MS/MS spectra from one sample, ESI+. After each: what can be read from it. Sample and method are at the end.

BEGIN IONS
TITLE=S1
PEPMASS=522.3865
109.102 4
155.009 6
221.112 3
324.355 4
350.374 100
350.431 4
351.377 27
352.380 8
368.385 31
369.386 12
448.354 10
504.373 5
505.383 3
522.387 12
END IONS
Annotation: Ion formula probably C27H57NO6P+. Retention time: 749 s.

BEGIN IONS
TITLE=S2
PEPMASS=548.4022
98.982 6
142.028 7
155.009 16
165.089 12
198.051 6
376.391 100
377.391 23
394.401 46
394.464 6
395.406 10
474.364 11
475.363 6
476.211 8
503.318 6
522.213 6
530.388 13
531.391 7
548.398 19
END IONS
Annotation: Probably LPE O-24:2, C29H58NO6P, as [M+H]+. A better scan would help confirm this. Retention time: 752 s.
Fragment ions: 155.009: C3H8O5P+ | 165.089: C10H13O2+ | 198.051: C5H13NO5P+ | 376.391: C26H50N+ | 394.401: C26H52NO+

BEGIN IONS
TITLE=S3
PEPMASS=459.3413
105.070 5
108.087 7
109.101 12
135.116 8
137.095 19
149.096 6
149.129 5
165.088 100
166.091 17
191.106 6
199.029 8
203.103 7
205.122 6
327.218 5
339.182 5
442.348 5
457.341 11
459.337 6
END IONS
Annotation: Ion formula C29H47O4+; adduct and structure open. A better scan would help confirm this. Much of the strong signal is not assigned to this ion. Retention time: 766 s.

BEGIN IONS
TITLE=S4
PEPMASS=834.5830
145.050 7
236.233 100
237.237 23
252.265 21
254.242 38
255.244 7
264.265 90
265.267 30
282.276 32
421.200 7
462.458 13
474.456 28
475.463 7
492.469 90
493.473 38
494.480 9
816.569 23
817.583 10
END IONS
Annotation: Ion formula probably C44H84NO13+. Much of the strong signal is not assigned to this ion. Retention time: 784 s.

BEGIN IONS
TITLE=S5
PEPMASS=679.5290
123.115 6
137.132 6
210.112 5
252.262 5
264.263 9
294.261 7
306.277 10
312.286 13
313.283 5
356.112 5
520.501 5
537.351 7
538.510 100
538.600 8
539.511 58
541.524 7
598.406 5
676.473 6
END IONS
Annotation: Ion formula probably C36H76N2O7P+. The call may need more than this one scan. Retention time: 786 s.
Fragment ions: 123.115: C9H15+ | 137.132: C10H17+ | 210.112: C11H16NO3+ | 306.277: C20H36NO+ | 312.286: C19H38NO2+ | 313.283: C18H37N2O2+

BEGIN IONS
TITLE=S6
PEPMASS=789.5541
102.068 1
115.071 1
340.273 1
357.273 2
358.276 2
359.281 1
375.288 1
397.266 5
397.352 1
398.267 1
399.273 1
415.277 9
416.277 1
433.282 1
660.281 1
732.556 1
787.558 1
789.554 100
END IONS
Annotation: [M+Na]+ of C48H78O7; probably CC(CCC(=O)O)C1CCC2C3C(O)CC4CC(OC(=O)CCC(C)C5CCC6C7CCC8CC(O)CCC8(C)C7CC(O)C56C)CCC4(C)C3CCC12C or a near isomer. Likely class: Steroids and steroid derivatives. A better scan would help confirm this. Retention time: 795 s.
Fragment ions: 357.273: C22H38NaO2+ | 415.277: C24H40NaO4+ | 789.554: C48H78NaO7+ precursor
Chance of each structure for C48H78O7 [M+Na]+: 0.13 CC(CCC(=O)O)C1CCC2C3C(O)CC4CC(OC(=O)CCC(C)C5CCC6C7CCC8CC(O)CCC8(C)C7CC(O)C56C)CCC4(C)C3CCC12C | 0.07 CC(CCC(=O)OC1CCC2(C)C(CCC3C2CC(O)C2(C)C(C(C)CCC(=O)O)CCC32)C1)C1CCC2C3CCC4CC(O)CCC4(C)C3CC(O)C12C | 0.05 CC(CCC(=O)OC1CCC2(C)C(C1)CC(O)C1C2CCC2(C)C(C(C)CCC(=O)O)CCC12)C1CCC2C3C(O)CC4CC(O)CCC4(C)C3CCC12C | 0.03 CC(CCC(=O)OC1CC2CC(O)CCC2(C)C2CCC3(C)C(C(C)CCC(=O)O)CCC3C12)C1CCC2C3C(O)CC4CC(O)CCC4(C)C3CCC12C | 0.72 none of these

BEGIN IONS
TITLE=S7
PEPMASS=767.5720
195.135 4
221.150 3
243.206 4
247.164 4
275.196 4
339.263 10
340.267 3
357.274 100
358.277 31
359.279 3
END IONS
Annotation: Ion formula probably C48H79O7+. A better scan would help confirm this. Retention time: 796 s.
Fragment ions: 357.274: C24H37O2+

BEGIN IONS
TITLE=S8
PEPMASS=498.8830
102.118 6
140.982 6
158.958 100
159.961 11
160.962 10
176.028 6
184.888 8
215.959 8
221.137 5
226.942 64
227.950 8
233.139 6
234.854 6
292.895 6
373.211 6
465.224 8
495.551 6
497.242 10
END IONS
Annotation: Likely inorganic or metal-containing ion. A better scan would help confirm this. Retention time: 973 s.

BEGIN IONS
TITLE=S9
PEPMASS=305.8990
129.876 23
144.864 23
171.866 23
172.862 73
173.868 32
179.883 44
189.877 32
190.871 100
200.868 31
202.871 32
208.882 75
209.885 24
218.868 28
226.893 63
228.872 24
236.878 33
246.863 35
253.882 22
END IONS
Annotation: Likely inorganic or metal-containing ion. A better scan would help confirm this. Retention time: 988 s.

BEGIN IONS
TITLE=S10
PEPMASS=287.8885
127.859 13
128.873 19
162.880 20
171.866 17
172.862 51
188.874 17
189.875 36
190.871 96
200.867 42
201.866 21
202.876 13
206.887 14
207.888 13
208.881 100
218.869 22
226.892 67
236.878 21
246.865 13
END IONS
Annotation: Likely inorganic or metal-containing ion. Retention time: 989 s.

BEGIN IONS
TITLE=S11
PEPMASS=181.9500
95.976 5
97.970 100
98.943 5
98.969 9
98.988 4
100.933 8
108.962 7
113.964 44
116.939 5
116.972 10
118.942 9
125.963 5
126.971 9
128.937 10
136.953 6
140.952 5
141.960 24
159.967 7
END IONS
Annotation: Likely inorganic or metal-containing ion. Retention time: 994 s.

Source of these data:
Organism: Homo sapiens
Acquired on: maXis
Study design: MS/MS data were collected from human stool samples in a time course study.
Material: stool
Method: maXis instrument, MS/MS
Title: Human Stool Study from Human Stool
MassIVE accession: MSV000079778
